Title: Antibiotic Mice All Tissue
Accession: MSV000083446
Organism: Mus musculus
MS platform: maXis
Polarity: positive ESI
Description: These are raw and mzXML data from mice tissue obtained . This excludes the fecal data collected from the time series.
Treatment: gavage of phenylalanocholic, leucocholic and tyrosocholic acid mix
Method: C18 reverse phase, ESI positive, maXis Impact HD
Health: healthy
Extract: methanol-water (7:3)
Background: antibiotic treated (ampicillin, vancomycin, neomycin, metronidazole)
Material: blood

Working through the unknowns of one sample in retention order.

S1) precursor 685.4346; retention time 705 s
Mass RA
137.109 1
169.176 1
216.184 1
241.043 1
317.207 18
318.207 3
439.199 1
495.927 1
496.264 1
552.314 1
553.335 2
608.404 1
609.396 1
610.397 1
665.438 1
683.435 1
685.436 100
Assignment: Ion formula C42H63NaO4P+; adduct and structure open. Another ion of the same compound would help confirm this.

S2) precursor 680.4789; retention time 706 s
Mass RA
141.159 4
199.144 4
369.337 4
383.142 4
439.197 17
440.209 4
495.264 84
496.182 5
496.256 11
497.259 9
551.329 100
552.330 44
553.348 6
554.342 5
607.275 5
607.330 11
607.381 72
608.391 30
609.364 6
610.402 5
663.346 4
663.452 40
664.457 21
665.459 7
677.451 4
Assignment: Best ion formula, uncertain: C42H67NO4P+. Class: Organic phosphoric acids and derivatives.
Assigned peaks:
  663.452 C42H64O4P+ loss of NH3
  610.402 C37H57NO4P+ loss of C5H10
  608.391 C37H55NO4P+ loss of C5H12
  554.342 C33H49NO4P+ loss of C9H18
  553.348 C34H50O4P+ loss of C8H17N
  551.329 C34H48O4P+ loss of C8H19N
  495.264 C30H40O4P+ loss of C12H27N

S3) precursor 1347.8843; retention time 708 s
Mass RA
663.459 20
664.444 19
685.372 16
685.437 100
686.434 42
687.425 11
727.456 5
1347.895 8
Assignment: Best ion formula, uncertain: C84H126NaO8P2+. Another ion of the same compound would help confirm this. Some main peaks are unassigned, so the spectrum may be mixed.

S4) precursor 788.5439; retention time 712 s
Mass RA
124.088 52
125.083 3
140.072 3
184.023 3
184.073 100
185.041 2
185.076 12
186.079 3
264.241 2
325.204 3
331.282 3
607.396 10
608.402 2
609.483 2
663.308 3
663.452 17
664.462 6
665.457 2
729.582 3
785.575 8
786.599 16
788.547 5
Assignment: Likely the lipid PS 36:2 (C42H78NO10P, [M+H]+).
Assigned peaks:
  788.547 C42H79NO10P+ (precursor)
  607.396 C31H60O9P+ loss of C11H19NO

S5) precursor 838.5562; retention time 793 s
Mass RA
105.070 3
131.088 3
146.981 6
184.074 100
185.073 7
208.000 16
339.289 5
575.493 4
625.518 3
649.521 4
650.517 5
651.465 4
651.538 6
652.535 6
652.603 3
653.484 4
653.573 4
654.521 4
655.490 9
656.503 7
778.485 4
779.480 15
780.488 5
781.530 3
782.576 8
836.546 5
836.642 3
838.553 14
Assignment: Likely the lipid PC 38:6;O2 (C46H80NO10P, [M+H]+).
Assigned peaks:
  838.553 C46H81NO10P+ (precursor)
  779.480 C43H72O10P+ loss of C3H9N
  651.465 C34H68O9P+ loss of C12H13NO
  339.289 C21H39O3+
  208.000 C5H7NO6P+

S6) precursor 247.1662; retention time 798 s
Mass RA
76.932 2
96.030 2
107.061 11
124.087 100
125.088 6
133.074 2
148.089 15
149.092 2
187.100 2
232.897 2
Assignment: Best ion formula, uncertain: C12H19N6+.
Assigned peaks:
  124.087 C6H10N3+ loss of C6H9N3
  107.061 C6H7N2+ loss of C6H12N4

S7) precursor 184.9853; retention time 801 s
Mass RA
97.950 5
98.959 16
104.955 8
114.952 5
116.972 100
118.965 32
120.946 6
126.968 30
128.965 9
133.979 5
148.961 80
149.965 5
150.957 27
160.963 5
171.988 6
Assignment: Reads as inorganic or metal-containing ion.
